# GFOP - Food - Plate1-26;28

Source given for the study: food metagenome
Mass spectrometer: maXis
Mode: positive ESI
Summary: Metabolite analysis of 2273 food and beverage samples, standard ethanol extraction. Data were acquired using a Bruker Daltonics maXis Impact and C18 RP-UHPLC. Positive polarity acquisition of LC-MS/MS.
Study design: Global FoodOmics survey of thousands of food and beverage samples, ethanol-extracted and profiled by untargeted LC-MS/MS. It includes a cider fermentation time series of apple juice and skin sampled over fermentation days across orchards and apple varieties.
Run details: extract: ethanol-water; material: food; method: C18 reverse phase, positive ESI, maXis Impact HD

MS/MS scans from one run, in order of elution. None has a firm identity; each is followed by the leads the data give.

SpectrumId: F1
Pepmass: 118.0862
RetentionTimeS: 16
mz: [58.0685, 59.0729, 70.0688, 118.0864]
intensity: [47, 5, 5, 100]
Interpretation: Ion formula C5H12NO2+; adduct and structure open.

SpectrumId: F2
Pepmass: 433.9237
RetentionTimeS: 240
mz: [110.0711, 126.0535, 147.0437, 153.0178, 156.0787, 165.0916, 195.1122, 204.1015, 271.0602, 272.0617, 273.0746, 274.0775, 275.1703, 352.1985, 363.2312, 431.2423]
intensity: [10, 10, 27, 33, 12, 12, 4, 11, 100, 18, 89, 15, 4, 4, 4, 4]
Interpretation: Low-mass fragments fit 165.0916 C10H13O2+, 110.0711 C5H8N3+. No formula scored well. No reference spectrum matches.

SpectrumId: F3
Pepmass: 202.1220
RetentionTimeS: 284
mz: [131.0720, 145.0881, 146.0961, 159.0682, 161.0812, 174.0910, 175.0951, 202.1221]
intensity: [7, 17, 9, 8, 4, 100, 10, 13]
annotation: [null, "C10H11N+•", "C10H12N+ (C3H4O lost)", null, null, "C11H12NO+ (C2H4 lost)", null, "precursor"]
Interpretation: [M+H]+ of C13H15NO; a weak lead is 6-ethoxy-2,4-dimethylquinoline, CCOc1ccc2nc(C)cc(C)c2c1 or something close to it.
Possible structures for C13H15NO [M+H]+ (probability): 6-ethoxy-2,4-dimethylquinoline, CCOc1ccc2nc(C)cc(C)c2c1: 0.39 | none of these: 0.61

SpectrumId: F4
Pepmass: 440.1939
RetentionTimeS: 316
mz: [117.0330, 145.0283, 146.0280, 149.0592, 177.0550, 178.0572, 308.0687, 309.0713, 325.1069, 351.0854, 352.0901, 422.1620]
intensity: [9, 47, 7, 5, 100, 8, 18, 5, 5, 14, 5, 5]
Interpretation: No formula scored well. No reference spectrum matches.

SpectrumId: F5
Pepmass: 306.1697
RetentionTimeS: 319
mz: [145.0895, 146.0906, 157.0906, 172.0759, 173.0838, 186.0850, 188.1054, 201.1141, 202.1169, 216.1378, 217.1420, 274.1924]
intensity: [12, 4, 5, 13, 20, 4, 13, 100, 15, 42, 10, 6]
annotation: [null, null, null, "C11H10NO+", "C11H11NO+•", null, null, "C13H15NO+•", null, "C14H18NO+ (C3H6O3 lost)", null, null]
Interpretation: Ion C17H24NO4+, likely [M+H]+ of C17H23NO4; structure open. A better scan would help confirm this.

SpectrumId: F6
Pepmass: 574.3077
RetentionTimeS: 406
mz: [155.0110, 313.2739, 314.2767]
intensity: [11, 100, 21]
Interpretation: Probably LPI 16:0, C25H49O12P, as [M+H]+. The selected precursor is its M+1 isotope peak.

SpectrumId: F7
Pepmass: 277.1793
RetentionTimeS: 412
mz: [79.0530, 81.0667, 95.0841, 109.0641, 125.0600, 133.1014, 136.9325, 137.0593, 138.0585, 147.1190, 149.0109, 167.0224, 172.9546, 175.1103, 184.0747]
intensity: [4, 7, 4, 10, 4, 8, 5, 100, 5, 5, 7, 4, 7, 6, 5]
annotation: [null, null, null, "C7H9O+", "C7H9O2+", "C10H13+", null, "C8H9O2+", null, null, null, null, null, null, null]
Interpretation: Tentative composition C17H25O3+. A better scan would help confirm this.
Possible structures (probability): 6-Gingerol, CCCCCC(O)CC(=O)CCc1ccc(O)c(OC)c1 as [M+H-H2O]+: 0.26 | shogaol, CCCCCC=CC(=O)CCc1ccc(O)c(OC)c1 as [M+H]+: 0.20 | none of these: 0.54

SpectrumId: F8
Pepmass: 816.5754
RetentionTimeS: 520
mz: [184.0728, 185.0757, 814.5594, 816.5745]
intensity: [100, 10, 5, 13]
annotation: ["C5H15NO4P+", null, null, "precursor"]
Interpretation: Probably PC 36:3;O2, C44H82NO10P, as [M+H]+.

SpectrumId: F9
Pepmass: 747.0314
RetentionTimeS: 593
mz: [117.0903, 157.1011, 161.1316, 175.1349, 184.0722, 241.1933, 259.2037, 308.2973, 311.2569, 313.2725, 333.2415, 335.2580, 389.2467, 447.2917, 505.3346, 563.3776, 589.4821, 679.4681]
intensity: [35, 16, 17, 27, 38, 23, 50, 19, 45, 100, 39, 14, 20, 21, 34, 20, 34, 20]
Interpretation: Low-mass fragments fit 161.1316 C12H17+, 157.1011 C12H13+. No formula scored well. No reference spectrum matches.

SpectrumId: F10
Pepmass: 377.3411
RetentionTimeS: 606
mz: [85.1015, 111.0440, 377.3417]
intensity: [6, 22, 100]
annotation: ["C6H13+", "C6H7O2+", "precursor"]
Interpretation: Likely 5-Nonadecylresorcinol, CCCCCCCCCCCCCCCCCCCc1cc(O)cc(O)c1 or a close isomer (C25H44O2, [M+H]+).
Possible structures for C25H44O2 [M+H]+ (probability): 5-Nonadecylresorcinol, CCCCCCCCCCCCCCCCCCCc1cc(O)cc(O)c1: 0.75 | none of these: 0.25

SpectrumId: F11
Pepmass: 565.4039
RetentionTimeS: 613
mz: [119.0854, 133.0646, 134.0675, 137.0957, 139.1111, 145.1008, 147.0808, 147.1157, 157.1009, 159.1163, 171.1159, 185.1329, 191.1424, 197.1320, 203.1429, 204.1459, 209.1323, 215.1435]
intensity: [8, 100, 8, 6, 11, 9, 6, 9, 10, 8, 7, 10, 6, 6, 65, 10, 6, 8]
annotation: ["C9H11+", "C9H9O+", null, "C9H13O+ from *C1=C(C)C(=O)CCC1(C)C", "C9H15O+ from *C1=C(C)C(=O)CCC1(C)C", "C11H13+", "C10H11O+", null, "C12H13+", "C12H15+", "C13H15+", "C14H17+", "C13H19O+", "C15H17+", "C14H19O+ from *C=C(C)C=CC1=C(C)C(=O)CCC1(C)C", null, "C16H17+", "C15H19O+"]
Interpretation: [M+H]+ of C40H52O2, probably Canthaxanthin (Euglenanone), CC(C=CC=C(C)C=CC1=C(C)C(=O)CCC1(C)C)=CC=CC=C(C)C=CC=C(C)C=CC1=C(C)C(=O)CCC1(C)C.
Possible structures for C40H52O2 [M+H]+ (probability): Canthaxanthin (Euglenanone), CC(C=CC=C(C)C=CC1=C(C)C(=O)CCC1(C)C)=CC=CC=C(C)C=CC=C(C)C=CC1=C(C)C(=O)CCC1(C)C: 0.73 | CC(C=CC=C(C)C=CC1=CC(=O)C(C)CC1(C)C)=CC=CC=C(C)C=CC=C(C)C=CC1=C(C)C(=O)CCC1(C)C: 0.05 | CC(C=CC=C(C)C=CC1=C(C)C(=O)CCC1(C)C)=CC=CC=C(C)C=CC=C(C)C=CC1C=C(C)C(=O)CC1(C)C: 0.03 | none of these: 0.19

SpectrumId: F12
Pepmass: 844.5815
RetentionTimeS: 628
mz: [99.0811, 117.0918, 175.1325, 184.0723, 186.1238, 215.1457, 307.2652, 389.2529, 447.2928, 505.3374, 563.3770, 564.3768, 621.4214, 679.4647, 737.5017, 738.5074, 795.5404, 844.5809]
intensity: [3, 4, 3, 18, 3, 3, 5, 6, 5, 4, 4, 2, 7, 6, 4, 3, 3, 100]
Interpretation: Tentative composition C49H83NO8P+. A better scan would help confirm this.

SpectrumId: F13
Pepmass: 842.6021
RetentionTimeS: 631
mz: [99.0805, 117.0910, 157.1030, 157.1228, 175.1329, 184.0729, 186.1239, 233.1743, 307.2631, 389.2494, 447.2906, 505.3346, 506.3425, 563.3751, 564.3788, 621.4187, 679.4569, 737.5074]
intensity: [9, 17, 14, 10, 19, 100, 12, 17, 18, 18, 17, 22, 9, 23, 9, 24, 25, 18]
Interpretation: Low-mass fragments fit 157.1228 C9H17O2+, 117.0910 C6H13O2+, 99.0805 C6H11O+. No formula scored well. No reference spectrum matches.

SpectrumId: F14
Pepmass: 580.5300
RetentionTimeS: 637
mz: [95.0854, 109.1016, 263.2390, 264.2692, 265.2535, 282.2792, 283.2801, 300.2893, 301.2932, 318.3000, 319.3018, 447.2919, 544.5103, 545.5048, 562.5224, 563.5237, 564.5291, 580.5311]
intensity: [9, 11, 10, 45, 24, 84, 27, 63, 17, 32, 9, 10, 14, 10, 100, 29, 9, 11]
annotation: ["C7H11+", "C8H13+", null, "C18H34N+", "C18H33O+", "C18H36NO+", null, "C18H38NO2+", null, "C18H40NO3+", null, null, "C36H66NO2+ (2 H2O lost)", null, null, null, null, "precursor"]
Interpretation: Ion formula C36H70NO4+; adduct and structure open.

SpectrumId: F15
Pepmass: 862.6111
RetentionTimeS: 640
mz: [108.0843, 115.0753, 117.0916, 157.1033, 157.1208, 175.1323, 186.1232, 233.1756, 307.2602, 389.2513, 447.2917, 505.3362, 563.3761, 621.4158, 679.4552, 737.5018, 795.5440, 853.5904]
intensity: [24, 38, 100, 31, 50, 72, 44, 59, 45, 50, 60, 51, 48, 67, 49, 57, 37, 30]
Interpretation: Low-mass fragments fit 117.0916 C6H13O2+, 115.0753 C6H11O2+. No formula scored well. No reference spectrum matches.

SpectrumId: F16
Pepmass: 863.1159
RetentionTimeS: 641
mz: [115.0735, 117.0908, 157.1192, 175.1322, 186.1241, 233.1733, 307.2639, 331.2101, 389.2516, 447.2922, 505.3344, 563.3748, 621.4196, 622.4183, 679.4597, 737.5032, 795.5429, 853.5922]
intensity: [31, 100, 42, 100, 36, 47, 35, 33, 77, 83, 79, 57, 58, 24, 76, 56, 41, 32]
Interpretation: Low-mass fragments fit 117.0908 C6H13O2+. No formula scored well. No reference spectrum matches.

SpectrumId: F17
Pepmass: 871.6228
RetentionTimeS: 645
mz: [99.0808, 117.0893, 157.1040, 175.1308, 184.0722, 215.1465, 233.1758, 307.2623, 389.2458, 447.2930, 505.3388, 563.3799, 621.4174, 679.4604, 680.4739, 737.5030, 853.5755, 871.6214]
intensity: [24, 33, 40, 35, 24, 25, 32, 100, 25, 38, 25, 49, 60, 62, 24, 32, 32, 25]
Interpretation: Low-mass fragments fit 99.0808 C6H11O+. No formula scored well. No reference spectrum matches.

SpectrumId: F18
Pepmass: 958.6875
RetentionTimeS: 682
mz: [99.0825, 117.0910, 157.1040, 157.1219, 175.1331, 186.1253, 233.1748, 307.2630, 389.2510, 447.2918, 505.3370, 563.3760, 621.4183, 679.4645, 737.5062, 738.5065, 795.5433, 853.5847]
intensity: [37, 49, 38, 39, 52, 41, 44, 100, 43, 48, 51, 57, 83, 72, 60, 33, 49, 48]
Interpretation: Low-mass fragments fit 117.0910 C6H13O2+. No formula scored well. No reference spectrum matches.

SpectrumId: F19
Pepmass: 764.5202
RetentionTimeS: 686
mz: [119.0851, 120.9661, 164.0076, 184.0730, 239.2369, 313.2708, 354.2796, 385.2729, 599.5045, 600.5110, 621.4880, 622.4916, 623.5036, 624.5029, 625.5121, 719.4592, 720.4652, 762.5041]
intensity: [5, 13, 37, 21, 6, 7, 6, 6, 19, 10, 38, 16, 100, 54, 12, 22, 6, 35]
annotation: ["C9H11+", null, null, "C5H15NO4P+", "C16H31O+", null, "C24H36NO+", "C25H37O3+", "C39H67O4+", null, "C41H65O4+", null, "C41H67O4+", null, null, null, null, null]
Interpretation: Tentative composition C43H75NO8P+.

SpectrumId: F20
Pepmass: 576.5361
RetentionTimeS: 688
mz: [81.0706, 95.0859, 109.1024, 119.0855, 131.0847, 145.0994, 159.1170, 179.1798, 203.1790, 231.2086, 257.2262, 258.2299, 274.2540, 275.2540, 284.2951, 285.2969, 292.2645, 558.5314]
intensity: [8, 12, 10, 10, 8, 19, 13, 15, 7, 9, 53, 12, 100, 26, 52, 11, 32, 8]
annotation: ["C6H9+", "C7H11+", null, "C9H11+", "C10H11+", null, "C12H15+", "C13H23+", "C15H23+", null, "C19H29+", null, null, null, "C18H38NO+", null, "C19H34NO+", null]
Interpretation: Ion formula C37H70NO3+; adduct and structure open.

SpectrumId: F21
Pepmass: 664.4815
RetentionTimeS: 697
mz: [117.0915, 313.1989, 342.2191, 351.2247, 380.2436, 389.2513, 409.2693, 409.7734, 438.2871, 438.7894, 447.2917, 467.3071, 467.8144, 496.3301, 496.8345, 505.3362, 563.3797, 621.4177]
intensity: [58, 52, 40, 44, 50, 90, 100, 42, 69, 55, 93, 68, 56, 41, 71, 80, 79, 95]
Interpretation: Low-mass fragments fit 117.0915 C6H13O2+. No formula scored well. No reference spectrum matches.

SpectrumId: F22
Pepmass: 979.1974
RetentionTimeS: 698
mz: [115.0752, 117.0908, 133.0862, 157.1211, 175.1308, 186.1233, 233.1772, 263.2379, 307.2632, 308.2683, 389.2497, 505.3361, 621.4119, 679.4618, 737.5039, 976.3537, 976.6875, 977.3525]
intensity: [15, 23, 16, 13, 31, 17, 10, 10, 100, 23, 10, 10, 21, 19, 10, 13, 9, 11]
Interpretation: Low-mass fragments fit 133.0862 C6H13O3+, 117.0908 C6H13O2+, 115.0752 C6H11O2+. No formula scored well. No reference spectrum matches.

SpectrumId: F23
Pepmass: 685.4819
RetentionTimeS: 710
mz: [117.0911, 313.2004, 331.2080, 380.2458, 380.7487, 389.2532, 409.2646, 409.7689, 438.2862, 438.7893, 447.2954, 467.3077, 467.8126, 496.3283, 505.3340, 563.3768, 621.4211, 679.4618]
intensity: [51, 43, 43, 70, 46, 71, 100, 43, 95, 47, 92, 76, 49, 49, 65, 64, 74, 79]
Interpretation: Low-mass fragments fit 117.0911 C6H13O2+. No formula scored well. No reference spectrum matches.

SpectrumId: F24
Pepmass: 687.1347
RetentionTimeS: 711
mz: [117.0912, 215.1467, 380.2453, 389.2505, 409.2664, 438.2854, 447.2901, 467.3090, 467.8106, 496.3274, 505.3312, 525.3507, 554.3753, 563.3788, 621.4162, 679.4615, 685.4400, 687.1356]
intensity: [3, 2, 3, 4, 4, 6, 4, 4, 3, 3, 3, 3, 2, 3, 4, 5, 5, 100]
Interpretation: Low-mass fragments fit 117.0912 C6H13O2+. No formula scored well. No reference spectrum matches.

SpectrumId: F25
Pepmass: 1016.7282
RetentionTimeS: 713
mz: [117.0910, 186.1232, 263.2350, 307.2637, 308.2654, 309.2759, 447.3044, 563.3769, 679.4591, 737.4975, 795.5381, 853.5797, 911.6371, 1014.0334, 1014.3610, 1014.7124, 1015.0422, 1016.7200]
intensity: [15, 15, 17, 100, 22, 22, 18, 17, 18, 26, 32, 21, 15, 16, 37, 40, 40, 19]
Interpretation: Low-mass fragments fit 117.0910 C6H13O2+. No formula scored well. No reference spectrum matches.

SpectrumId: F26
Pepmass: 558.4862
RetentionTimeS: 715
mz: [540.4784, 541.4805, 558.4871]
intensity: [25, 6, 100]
annotation: ["C36H62NO2+ (H2O lost)", null, "precursor"]
Interpretation: Ion formula C36H64NO3+; adduct and structure open.

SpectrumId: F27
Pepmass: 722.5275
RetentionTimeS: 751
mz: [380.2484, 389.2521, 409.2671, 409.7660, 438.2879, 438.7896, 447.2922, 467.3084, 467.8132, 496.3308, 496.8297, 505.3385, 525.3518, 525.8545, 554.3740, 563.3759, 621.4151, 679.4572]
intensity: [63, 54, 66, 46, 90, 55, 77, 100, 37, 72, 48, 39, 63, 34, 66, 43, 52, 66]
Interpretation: No formula scored well. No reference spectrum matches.
